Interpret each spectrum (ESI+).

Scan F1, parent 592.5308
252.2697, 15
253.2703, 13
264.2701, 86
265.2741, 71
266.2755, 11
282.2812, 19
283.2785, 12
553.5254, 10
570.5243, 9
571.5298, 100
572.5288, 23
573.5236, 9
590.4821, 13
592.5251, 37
Best ion formula, uncertain: C37H70NO4+. RT 9.7 min.

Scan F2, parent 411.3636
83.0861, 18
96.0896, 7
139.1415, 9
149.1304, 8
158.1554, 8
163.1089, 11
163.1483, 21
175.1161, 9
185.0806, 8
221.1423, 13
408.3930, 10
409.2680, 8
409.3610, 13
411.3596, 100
Low-mass fragments fit 163.1483 C12H19+, 83.0861 C6H11+. RT 9.7 min.

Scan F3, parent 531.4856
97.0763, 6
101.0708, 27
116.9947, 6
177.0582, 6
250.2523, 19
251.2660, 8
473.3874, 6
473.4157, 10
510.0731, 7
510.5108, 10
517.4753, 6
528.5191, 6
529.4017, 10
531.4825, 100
Low-mass fragments fit 101.0708 C4H9N2O+, 97.0763 C5H9N2+. RT 9.7 min.

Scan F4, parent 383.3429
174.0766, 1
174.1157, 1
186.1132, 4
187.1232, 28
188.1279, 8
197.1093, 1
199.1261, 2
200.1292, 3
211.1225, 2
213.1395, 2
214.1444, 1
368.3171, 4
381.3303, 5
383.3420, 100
Best ion formula, uncertain: C26H43N2+. This scan alone may not settle the call. Estimated probability 0.87. RT 9.8 min.
Peaks:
m/z 383.3420 C26H43N2+ precursor
m/z 213.1395 C14H17N2+
m/z 187.1232 C12H15N2+

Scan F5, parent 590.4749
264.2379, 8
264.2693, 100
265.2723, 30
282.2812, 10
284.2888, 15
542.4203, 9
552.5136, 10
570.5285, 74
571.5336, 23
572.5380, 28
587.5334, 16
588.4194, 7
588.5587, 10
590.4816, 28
Best ion formula, uncertain: C34H65NNaO5+. Another ion of the same compound would help confirm this. RT 9.8 min.

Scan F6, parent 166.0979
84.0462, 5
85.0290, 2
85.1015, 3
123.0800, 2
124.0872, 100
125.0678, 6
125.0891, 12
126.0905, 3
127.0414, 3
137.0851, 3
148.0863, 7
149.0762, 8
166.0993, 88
C8H12N3O+; most likely C8H11N3O as [M+H]+. No structure assigned. This scan alone may not settle the call. Estimated probability 0.84. RT 9.8 min.
Peaks:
m/z 166.0993 C8H12N3O+ precursor
m/z 148.0863 C8H10N3+ (loss of H2O)
m/z 124.0872 C6H10N3+ (loss of C2H2O)
Candidates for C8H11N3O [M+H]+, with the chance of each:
N-(2,5-dimethylpyrimidin-4-yl)acetamide, CC(=O)Nc1nc(C)ncc1C (in silico), p=0.08
CC(=O)Nc1cnc(C)nc1C (in silico), p=0.04
CC(=O)Nc1nc(C)cnc1C (in silico), p=0.03
other, p=0.85

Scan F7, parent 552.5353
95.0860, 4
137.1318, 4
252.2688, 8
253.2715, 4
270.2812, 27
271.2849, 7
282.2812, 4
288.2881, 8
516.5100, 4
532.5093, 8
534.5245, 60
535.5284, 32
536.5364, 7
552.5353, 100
C35H70NO3+; most likely C35H69NO3 as [M+H]+. No structure assigned. RT 9.8 min.

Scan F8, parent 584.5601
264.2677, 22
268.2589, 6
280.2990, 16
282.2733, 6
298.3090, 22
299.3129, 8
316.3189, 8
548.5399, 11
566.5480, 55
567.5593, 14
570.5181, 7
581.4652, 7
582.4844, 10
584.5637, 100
Composition C36H74NO4+; not identified further. This scan alone may not settle the call. RT 9.9 min.

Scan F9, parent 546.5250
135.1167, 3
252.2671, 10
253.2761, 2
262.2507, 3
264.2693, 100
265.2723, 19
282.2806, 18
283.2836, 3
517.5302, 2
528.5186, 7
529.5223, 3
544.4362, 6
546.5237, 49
Composition C36H68NO2+; not identified further. Class: Sphingolipids. This scan alone may not settle the call. Estimated probability 0.98. RT 10.0 min.
Peaks:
m/z 546.5237 C36H68NO2+ precursor
m/z 282.2806 C18H36NO+
m/z 264.2693 C18H34N+

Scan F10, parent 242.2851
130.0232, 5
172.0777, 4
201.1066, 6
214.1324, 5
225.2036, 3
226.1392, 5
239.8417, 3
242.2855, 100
Best ion formula, uncertain: C16H36N+. This scan alone may not settle the call. RT 10.0 min.

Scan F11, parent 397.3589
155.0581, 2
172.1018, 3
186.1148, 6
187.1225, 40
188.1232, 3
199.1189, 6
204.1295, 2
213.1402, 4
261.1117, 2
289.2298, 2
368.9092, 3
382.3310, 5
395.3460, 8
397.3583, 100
Best ion formula, uncertain: C27H45N2+. This scan alone may not settle the call. Estimated probability 0.81. RT 10.1 min.
Peaks:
m/z 397.3583 C27H45N2+ precursor
m/z 187.1225 C12H15N2+
m/z 186.1148 C12H14N2+•

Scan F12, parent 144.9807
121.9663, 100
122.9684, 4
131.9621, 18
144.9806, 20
Reads as inorganic or metal-containing ion. Estimated probability 0.80. RT 10.2 min.

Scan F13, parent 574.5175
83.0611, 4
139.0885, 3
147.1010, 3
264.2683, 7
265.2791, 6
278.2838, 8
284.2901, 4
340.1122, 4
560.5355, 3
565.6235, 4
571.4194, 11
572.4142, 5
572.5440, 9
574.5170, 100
Composition C35H69NNaO3+; not identified further. Another ion of the same compound would help confirm this. RT 10.2 min.

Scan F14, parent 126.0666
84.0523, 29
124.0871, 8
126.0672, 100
Best ion formula, uncertain: C5H8N3O+. This scan alone may not settle the call. RT 10.2 min.

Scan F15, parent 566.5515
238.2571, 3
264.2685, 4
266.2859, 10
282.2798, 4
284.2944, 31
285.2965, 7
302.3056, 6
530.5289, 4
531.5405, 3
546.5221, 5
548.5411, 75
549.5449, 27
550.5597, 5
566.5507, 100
Tentatively the lipid Cer 36:1;O2 (C36H71NO3, [M+H]+). Estimated probability 0.55. RT 10.3 min.
Peaks:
m/z 566.5507 C36H72NO3+ precursor
m/z 548.5411 C36H70NO2+ (loss of H2O)
m/z 530.5289 C36H68NO+ (loss of 2 H2O)
m/z 302.3056 C18H40NO2+
m/z 284.2944 C18H38NO+
m/z 282.2798 C18H36NO+
m/z 264.2685 C18H34N+

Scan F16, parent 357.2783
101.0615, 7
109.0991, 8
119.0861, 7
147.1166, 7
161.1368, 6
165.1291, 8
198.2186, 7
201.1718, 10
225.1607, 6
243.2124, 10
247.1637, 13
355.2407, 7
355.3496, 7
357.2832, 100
Low-mass fragments fit 147.1166 C11H15+, 119.0861 C9H11+. RT 10.3 min.

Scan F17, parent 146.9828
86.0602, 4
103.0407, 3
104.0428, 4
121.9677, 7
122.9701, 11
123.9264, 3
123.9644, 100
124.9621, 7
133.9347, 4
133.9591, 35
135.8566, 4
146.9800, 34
Reads as inorganic or metal-containing ion. Estimated probability 0.80. RT 10.3 min.

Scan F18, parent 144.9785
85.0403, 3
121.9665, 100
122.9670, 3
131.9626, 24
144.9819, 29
Reads as inorganic or metal-containing ion. Estimated probability 0.80. RT 10.3 min.

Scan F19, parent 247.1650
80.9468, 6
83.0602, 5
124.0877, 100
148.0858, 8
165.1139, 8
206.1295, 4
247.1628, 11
Best ion formula, uncertain: C11H23N2O4+. This scan alone may not settle the call. Estimated probability 0.85. RT 10.4 min.
Peaks:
m/z 247.1628 C11H23N2O4+ precursor
m/z 83.0602 C4H7N2+

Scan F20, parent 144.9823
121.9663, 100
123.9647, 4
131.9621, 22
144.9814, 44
Reads as inorganic or metal-containing ion. Estimated probability 0.80. RT 10.4 min.

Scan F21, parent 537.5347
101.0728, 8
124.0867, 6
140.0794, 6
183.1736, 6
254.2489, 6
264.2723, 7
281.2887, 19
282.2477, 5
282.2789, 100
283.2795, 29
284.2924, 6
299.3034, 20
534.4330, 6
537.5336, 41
[M+H]+ of C34H68N2O2; a weak lead is N-[2-(hexadecanoylamino)ethyl]hexadecanamide, CCCCCCCCCCCCCCCC(=O)NCCNC(=O)CCCCCCCCCCCCCCC or something close to it. This scan alone may not settle the call. Estimated probability 0.68. RT 10.5 min.
Peaks:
m/z 537.5336 C34H69N2O2+ precursor
m/z 282.2789 C18H36NO+
m/z 254.2489 C16H32NO+
Candidates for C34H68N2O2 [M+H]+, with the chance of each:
N-[2-(hexadecanoylamino)ethyl]hexadecanamide, CCCCCCCCCCCCCCCC(=O)NCCNC(=O)CCCCCCCCCCCCCCC, p=0.68
other, p=0.32

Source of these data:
Species: Homo sapiens
MS platform: maXis
Study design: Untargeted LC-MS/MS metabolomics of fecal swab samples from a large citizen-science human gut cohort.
Clinical group: unhealthy (not otherwise specified)
Material: feces
Extract: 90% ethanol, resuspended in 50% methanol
Title: AmericanGut3K dataset
Tags: Fecal
